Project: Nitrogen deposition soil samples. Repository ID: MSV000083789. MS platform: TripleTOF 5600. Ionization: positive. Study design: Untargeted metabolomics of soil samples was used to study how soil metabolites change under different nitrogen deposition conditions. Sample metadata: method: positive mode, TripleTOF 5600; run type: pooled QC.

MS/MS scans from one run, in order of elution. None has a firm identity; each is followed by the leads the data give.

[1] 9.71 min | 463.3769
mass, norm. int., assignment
57.0716, 15.72, 
81.0687, 26.24, 
95.0869, 59.24, 
105.0708, 22.76, C8H9+
107.0869, 28.71, 
133.1004, 22.41, C10H13+
135.1186, 14.51, 
145.1005, 20.06, C11H13+
159.1188, 15.75, 
161.1315, 21.13, C12H17+
199.1468, 21.54, 
201.1600, 19.68, 
381.3535, 67.35, C28H45+ loss of CH6O4
399.3626, 58.22, C28H47O+ loss of CH2O2 + H2O
399.3894, 16.64, 
409.3486, 28.06, C29H45O+ loss of 3 H2O
427.3558, 100.00, C29H47O2+ loss of 2 H2O
428.3528, 22.97, 
Call: Tentative composition C29H51O4+. This scan alone may not settle the call. (p = 0.82).
Possible structures for C29H50O4 [M+H]+ (probability): (3beta,22R,23R,24S)-3,22,23-Trihydroxystigmastan-6-one, CCC(C(C)C)C(O)C(O)C(C)C1CCC2C3CC(=O)C4CC(O)CCC4(C)C3CCC12C (10%); C=CC(O)(CCC(C)C1CCC2C3CC(O)C4(O)CC(O)CCC4(C)C3CCC12C)C(C)C (4%); not listed (86%)

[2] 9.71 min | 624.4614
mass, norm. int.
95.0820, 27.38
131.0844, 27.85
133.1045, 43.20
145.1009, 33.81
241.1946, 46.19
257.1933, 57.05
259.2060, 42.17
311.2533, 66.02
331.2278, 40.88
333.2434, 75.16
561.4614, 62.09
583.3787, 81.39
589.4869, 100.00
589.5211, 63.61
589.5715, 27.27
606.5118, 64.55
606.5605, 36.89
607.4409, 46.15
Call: The ion is C39H62NO5+. This scan alone may not settle the call.

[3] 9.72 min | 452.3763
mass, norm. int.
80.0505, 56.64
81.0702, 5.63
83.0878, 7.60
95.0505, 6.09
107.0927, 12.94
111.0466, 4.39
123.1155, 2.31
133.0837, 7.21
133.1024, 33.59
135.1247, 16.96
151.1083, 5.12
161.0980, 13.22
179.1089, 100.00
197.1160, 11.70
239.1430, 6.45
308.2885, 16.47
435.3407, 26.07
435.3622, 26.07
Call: Tentative composition C27H50NO4+. This scan alone may not settle the call. Some main peaks are unassigned, so the spectrum may be mixed.

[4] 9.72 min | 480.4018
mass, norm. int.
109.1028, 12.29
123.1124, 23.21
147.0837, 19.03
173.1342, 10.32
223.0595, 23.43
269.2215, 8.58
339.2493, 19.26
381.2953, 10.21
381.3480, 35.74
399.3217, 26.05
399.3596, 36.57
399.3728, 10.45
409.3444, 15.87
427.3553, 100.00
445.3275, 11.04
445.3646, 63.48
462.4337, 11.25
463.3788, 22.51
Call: Tentative composition C29H54NO4+. Another ion of the same compound would help confirm this.

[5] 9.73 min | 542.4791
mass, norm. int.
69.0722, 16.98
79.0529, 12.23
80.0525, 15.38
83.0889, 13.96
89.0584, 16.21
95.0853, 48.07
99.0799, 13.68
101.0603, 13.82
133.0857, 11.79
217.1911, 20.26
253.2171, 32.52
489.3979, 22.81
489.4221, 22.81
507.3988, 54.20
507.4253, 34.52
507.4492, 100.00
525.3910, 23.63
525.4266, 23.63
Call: Tentative composition C32H64NO5+.

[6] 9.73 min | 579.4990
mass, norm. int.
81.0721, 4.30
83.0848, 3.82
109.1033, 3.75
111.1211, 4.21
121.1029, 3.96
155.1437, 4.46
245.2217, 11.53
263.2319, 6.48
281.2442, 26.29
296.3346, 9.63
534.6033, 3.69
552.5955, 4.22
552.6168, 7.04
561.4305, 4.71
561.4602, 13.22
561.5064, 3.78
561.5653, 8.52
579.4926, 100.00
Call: By mass alone: 155.1437 C10H19O+, 83.0848 C6H11+.

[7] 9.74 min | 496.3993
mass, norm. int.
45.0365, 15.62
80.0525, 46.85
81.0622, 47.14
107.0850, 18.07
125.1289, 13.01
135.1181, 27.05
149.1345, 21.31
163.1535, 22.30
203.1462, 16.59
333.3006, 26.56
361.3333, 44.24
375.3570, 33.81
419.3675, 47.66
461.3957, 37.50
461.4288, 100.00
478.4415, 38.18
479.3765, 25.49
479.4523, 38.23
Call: Tentative composition C29H54NO5+. Some main peaks are unassigned, so the spectrum may be mixed.

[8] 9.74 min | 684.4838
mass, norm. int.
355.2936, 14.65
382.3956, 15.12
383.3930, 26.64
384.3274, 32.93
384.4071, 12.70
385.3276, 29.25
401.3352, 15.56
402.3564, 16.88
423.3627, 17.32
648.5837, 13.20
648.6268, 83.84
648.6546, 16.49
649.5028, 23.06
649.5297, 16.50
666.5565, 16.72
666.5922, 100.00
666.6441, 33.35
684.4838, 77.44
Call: Unassigned.

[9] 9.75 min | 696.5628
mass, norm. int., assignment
72.0815, 3.55, 
86.0970, 14.90, C5H12N+
213.1600, 4.69, C11H21N2O2+
231.1703, 38.06, C11H23N2O3+
338.3434, 5.74, C22H44NO+
344.2552, 9.57, C17H34N3O4+
421.3785, 17.38, C26H49N2O2+
449.3741, 40.14, C27H49N2O3+
466.4007, 6.05, C27H52N3O3+
467.3850, 13.51, C27H51N2O4+
548.4471, 7.10, 
552.4880, 4.38, 
566.4534, 22.97, 
580.4667, 11.38, C33H62N3O5+
651.5495, 7.14, 
661.5721, 3.61, 
679.5367, 100.00, C38H71N4O6+ loss of NH3
696.5656, 4.43, precursor
Call: Likely formula C38H70N4O6 ([M+NH4]+, ion C38H74N5O6+). (p = 0.87)

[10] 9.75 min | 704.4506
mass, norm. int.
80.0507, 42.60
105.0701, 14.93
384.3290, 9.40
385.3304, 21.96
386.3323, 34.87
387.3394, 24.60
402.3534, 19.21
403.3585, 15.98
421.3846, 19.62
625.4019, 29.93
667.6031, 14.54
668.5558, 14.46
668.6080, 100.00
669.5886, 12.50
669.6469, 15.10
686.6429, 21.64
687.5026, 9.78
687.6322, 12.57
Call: By mass alone: 105.0701 C8H9+, 80.0507 C5H6N+.

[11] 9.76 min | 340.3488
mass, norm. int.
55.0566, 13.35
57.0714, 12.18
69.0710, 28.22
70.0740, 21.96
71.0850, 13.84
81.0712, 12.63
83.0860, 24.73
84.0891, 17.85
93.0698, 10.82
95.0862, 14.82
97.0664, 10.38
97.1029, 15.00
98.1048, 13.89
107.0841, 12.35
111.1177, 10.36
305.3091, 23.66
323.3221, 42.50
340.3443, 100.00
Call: Tentative composition C22H44NO+. The selected precursor is its M+2 isotope peak.

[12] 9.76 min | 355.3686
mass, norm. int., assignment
55.0553, 6.71, C4H7+
57.0714, 6.72, 
69.0709, 10.59, C5H9+
71.0870, 7.38, 
81.0703, 6.49, C6H9+
83.0859, 11.72, C6H11+
93.0693, 5.33, C7H9+
95.0863, 8.22, C7H11+
97.1029, 12.24, 
109.0998, 6.88, 
111.1168, 5.65, C8H15+
114.0920, 6.21, C6H12NO+
121.1010, 7.59, C9H13+
149.1343, 6.76, 
226.2187, 5.56, 
303.3052, 26.95, 
321.3162, 30.96, 
338.3413, 100.00, C22H44NO+ loss of NH3
Call: Tentative composition C22H47N2O+. (p = 0.81)

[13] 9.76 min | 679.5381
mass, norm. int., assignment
86.0970, 23.85, C5H12N+
97.1027, 10.24, 
231.1693, 30.13, C11H23N2O3+
247.2482, 9.98, C12H31N4O+
268.2606, 10.39, 
303.3020, 20.45, C17H39N2O2+
321.3149, 38.55, C22H41O+
338.3407, 100.00, 
339.3443, 12.62, 
340.3451, 16.75, 
344.2562, 10.89, 
421.3767, 26.88, 
421.3931, 12.51, C25H49N4O+
449.3778, 40.67, 
466.3958, 12.73, 
467.3835, 21.48, 
566.4496, 27.88, C32H60N3O5+
679.5338, 87.30, precursor
Call: Likely formula C38H70N4O6 ([M+H]+, ion C38H71N4O6+). This scan alone may not settle the call. (p = 0.73)

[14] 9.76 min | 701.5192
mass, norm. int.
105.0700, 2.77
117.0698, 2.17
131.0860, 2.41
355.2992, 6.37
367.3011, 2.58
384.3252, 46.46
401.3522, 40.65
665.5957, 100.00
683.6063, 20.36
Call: The ion is C38H70N4NaO6+. Another ion of the same compound would help confirm this.

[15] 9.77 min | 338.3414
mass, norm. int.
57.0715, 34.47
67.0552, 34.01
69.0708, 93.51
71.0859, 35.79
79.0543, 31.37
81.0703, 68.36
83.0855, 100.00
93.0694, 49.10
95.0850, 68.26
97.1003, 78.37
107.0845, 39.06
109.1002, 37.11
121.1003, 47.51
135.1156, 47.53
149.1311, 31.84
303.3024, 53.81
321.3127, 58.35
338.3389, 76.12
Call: Candidate ion formulas, none certain: C22H44NO+ 0.89. If right, neutral C22H43NO, [M+H]+. Under C22H44NO+: peaks explained: 121.1003 C9H13+, 109.1002 C8H13+, 107.0845 C8H11+, 97.1003 C7H13+, 95.0850 C7H11+, 93.0694 C7H9+, 83.0855 C6H11+, 81.0703 C6H9+, 79.0543 C6H7+, 71.0859 C5H11+, 69.0708 C5H9+, 67.0552 C5H7+.
